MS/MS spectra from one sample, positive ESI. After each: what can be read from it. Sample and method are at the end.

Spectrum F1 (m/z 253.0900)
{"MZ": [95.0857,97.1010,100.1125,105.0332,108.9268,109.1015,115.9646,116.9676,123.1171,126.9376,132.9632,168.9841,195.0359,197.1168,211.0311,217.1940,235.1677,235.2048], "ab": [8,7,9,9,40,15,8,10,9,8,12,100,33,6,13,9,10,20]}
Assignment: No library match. Formula: undetermined. Small ions: 123.1171 C9H15+, 109.1015 C8H13+, 97.1010 C7H13+, 95.0857 C7H11+. RT 797 s.

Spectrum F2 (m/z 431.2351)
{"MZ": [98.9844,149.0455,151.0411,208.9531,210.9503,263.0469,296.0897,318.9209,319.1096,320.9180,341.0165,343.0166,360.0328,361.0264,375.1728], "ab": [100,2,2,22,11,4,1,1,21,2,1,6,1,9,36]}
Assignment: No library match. Candidate ion formulas, none certain: C25H36O4P+, score 0.15. Precursor loses C4H8 to 375.1728. RT 817 s.

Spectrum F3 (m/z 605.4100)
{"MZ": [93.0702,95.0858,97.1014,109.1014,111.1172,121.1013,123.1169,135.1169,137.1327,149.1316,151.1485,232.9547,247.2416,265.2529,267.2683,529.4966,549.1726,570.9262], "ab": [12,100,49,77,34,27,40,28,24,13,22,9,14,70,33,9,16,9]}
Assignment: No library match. Candidate ion formulas, none certain: C41H53N2O2+, score 0.09. Small ions: 151.1485 C11H19+, 137.1327 C10H17+, 135.1169 C10H15+, 123.1169 C9H15+, 121.1013 C9H13+, 111.1172 C8H15+, 109.1014 C8H13+, 97.1014 C7H13+, 95.0858 C7H11+, 93.0702 C7H9+. RT 852 s.

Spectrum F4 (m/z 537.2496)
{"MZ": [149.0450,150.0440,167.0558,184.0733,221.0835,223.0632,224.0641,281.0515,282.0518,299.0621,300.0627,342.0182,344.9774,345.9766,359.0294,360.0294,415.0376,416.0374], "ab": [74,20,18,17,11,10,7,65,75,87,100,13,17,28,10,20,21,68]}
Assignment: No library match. Formula: undetermined. Small ions: 149.0450 C5H9O5+. RT 884 s.

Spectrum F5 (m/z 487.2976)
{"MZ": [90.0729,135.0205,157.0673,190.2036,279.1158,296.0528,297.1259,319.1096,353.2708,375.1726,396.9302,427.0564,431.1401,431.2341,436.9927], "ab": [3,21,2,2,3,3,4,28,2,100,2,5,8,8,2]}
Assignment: Ion C29H44O4P+, likely [M+H]+ of C29H43O4P; structure open. RT 889 s.
Peak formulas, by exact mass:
  135.0205 = C4H8O3P+
  319.1096 = C17H20O4P+
  375.1726 = C21H28O4P+
  431.2341 = C25H36O4P+ loss of C4H8
Ranked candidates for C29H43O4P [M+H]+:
  CC(C)(C)c1cc2c(c(C(C)(C)C)c1)OP(=O)(O)Oc1c(cc(C(C)(C)C)cc1C(C)(C)C)C2, p=31%
  something else, p=69%

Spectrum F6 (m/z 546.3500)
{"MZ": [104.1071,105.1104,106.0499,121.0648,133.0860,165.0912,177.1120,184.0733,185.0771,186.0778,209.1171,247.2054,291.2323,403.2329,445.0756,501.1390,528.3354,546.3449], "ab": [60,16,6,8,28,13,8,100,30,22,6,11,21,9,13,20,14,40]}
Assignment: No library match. Formula: undetermined. Small ions: 133.0860 C6H13O3+, 121.0648 C8H9O+, 106.0499 C3H8NO3+, 104.1071 C5H14NO+. Commonly read as 133.0860 (polyethylene glycol unit), 104.1071 (choline), though other structures fit. RT 892 s.

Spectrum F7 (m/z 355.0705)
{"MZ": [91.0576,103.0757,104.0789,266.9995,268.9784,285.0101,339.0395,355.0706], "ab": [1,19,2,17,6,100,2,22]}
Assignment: Reads as siloxane background ion. RT 896 s.

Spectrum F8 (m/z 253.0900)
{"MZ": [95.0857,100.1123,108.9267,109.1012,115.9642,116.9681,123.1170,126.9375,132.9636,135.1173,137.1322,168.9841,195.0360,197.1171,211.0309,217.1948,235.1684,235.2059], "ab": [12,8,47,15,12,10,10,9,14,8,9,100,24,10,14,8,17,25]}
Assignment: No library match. Formula: undetermined. Small ions: 135.1173 C10H15+, 123.1170 C9H15+, 109.1012 C8H13+, 95.0857 C7H11+. RT 904 s.

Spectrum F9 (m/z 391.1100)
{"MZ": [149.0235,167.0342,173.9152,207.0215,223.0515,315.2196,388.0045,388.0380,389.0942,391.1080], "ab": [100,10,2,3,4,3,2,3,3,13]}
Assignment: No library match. Candidate ion formulas, none certain: C21H21ClFO4+, score 0.09. RT 919 s.

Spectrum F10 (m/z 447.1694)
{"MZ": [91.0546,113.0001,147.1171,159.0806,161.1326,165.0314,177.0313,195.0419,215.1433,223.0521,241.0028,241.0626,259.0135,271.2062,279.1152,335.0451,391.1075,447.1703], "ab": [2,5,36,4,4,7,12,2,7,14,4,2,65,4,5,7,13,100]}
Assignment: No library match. Candidate ion formulas, none certain: C20H33O7P2+, score 0.26. Precursor loses C4H8 to 391.1075. Small ions: 161.1326 C12H17+, 147.1171 C11H15+. RT 920 s.

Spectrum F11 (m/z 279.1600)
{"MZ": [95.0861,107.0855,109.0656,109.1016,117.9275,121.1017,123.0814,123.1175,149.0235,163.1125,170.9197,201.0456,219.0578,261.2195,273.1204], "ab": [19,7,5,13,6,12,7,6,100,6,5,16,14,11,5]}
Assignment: Ion C16H23O4+, likely [M+H]+ of C16H22O4; structure open. RT 952 s.
Peak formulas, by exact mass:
  95.0861 = C7H11+
  107.0855 = C8H11+
  109.0656 = C7H9O+
  109.1016 = C8H13+
  121.1017 = C9H13+
  123.0814 = C8H11O+
  123.1175 = C9H15+
  149.0235 = C8H5O3+
  163.1125 = C11H15O+

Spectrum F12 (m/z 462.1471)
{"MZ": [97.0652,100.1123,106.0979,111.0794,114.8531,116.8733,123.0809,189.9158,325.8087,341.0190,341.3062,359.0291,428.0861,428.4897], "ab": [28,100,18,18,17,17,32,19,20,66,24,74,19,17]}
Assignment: Reads as siloxane background ion. RT 959 s.

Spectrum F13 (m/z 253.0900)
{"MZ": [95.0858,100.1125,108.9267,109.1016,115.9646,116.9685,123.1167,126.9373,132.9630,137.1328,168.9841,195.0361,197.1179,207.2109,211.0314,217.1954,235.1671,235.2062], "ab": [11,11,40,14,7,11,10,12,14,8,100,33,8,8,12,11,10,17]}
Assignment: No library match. Formula: undetermined. Small ions: 123.1167 C9H15+, 109.1016 C8H13+, 95.0858 C7H11+. RT 968 s.

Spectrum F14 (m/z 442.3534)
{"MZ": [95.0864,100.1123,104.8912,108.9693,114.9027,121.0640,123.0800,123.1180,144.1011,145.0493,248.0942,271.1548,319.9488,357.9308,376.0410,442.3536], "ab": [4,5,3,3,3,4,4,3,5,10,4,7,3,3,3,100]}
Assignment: Ion formula probably C25H48NO5+. A better scan would help confirm this. RT 977 s.
Peak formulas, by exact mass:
  95.0864 = C7H11+
  100.1123 = C6H14N+
  121.0640 = C8H9O+
  123.0800 = C8H11O+
  123.1180 = C9H15+
  145.0493 = C6H9O4+
  271.1548 = C14H23O5+
  442.3536 = precursor

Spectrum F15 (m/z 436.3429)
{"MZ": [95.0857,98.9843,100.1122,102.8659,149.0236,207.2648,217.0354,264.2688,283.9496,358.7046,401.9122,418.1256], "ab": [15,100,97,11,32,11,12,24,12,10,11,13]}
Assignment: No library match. Formula: undetermined. Small ions: 100.1122 C6H14N+, 95.0857 C7H11+. RT 1005 s.

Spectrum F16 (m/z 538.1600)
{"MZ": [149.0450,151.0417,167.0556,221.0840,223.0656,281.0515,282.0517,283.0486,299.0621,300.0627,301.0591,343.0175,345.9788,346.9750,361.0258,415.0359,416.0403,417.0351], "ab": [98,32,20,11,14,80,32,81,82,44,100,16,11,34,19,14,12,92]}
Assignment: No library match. Formula: undetermined. RT 1007 s.

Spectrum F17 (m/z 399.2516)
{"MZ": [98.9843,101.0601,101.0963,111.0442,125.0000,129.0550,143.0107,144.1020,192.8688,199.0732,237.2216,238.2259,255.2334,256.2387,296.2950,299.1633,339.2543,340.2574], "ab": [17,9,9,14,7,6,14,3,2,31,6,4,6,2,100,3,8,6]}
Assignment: Ion formula probably C18H40O7P+. RT 1023 s.

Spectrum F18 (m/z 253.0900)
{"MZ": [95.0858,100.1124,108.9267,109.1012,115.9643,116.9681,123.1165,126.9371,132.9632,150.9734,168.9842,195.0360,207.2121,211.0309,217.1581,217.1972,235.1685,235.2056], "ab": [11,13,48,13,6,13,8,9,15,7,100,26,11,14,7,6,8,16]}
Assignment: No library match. Formula: undetermined. Small ions: 123.1165 C9H15+, 109.1012 C8H13+, 95.0858 C7H11+. RT 1028 s.

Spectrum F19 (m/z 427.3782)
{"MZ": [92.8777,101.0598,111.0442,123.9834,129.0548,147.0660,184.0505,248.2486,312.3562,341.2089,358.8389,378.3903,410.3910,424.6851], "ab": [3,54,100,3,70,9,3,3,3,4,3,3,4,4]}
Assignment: Ion C26H51O4+, likely [M+H]+ of C26H50O4; structure open. RT 1040 s.
Peak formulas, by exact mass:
  101.0598 = C5H9O2+
  111.0442 = C6H7O2+
  129.0548 = C6H9O3+
  147.0660 = C6H11O4+
Ranked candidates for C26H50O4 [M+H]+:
  bis(8-methylnonyl) hexanedioate, CC(C)CCCCCCCOC(=O)CCCCC(=O)OCCCCCCCC(C)C, p=21%
  didecyl hexanedioate, CCCCCCCCCCOC(=O)CCCCC(=O)OCCCCCCCCCC, p=8%
  bis(5-methyl-2-propan-2-ylhexyl) hexanedioate, CC(C)CCC(COC(=O)CCCCC(=O)OCC(CCC(C)C)C(C)C)C(C)C, p=3%
  something else, p=68%

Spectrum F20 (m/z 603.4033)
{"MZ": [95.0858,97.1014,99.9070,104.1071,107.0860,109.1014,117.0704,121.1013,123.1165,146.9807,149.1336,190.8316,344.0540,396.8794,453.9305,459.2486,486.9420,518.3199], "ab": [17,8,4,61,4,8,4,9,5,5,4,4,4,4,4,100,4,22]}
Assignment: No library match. Formula: undetermined. Small ions: 121.1013 C9H13+, 109.1014 C8H13+, 104.1071 C5H14NO+, 97.1014 C7H13+, 95.0858 C7H11+. Commonly read as 104.1071 (choline), though other structures fit. RT 1059 s.

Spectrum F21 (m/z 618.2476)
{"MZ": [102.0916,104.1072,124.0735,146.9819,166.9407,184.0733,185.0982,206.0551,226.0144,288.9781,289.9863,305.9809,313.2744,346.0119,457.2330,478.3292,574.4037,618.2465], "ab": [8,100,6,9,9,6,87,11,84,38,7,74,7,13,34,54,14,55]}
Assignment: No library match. Candidate ion formulas, none certain: C26H46NNaO10PS+, score 0.13. Small ions: 104.1072 C5H14NO+, 102.0916 C5H12NO+. Commonly read as 104.1072 (choline), though other structures fit. RT 1064 s.

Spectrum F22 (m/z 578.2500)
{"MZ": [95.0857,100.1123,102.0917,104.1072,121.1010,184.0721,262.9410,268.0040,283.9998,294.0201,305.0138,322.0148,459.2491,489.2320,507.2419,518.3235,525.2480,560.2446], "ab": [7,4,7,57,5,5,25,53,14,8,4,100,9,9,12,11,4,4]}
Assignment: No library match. Formula: undetermined. Small ions: 121.1010 C9H13+, 104.1072 C5H14NO+, 102.0917 C5H12NO+, 95.0857 C7H11+. Commonly read as 104.1072 (choline), though other structures fit. RT 1068 s.

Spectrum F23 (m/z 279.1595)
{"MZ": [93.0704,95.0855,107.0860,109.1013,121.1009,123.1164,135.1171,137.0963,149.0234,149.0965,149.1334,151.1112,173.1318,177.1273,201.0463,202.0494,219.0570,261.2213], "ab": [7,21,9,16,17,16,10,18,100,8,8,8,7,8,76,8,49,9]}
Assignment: Ion C16H23O4+, likely [M+H]+ of C16H22O4; structure open. Likely class: Benzene and substituted derivatives. RT 1084 s.
Peak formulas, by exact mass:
  93.0704 = C7H9+
  95.0855 = C7H11+
  107.0860 = C8H11+
  109.1013 = C8H13+
  121.1009 = C9H13+
  123.1164 = C9H15+
  135.1171 = C10H15+
  137.0963 = C9H13O+
  149.0234 = C8H5O3+
  149.0965 = C10H13O+
  149.1334 = C11H17+
  151.1112 = C10H15O+
  177.1273 = C12H17O+
Ranked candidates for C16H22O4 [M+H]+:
  Dibutyl phthalate, CCCCOC(=O)c1ccccc1C(=O)OCCCC, p=30%
  Diisobutyl phthalate, CC(C)COC(=O)c1ccccc1C(=O)OCC(C)C, p=7%
  something else, p=63%

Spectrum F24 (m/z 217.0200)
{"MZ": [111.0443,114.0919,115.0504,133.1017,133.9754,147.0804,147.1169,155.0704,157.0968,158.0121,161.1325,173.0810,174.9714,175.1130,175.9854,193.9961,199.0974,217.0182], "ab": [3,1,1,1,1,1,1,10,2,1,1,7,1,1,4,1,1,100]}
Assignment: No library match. Formula: undetermined. RT 1095 s.

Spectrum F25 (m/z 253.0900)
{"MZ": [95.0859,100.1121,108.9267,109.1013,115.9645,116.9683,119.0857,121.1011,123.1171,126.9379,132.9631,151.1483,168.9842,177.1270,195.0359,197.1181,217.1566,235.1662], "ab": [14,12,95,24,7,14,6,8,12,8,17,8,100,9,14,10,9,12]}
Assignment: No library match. Formula: undetermined. Small ions: 123.1171 C9H15+, 121.1011 C9H13+, 119.0857 C9H11+, 109.1013 C8H13+, 95.0859 C7H11+. RT 1102 s.

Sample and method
Organism: Mus musculus
Instrument: LTQ Orbitrap Velos
Preparation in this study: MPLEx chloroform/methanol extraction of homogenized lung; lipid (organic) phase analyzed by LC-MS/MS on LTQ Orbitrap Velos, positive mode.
Time: 2 days
Material: lung
Treatment: mock infection (PBS)
Method: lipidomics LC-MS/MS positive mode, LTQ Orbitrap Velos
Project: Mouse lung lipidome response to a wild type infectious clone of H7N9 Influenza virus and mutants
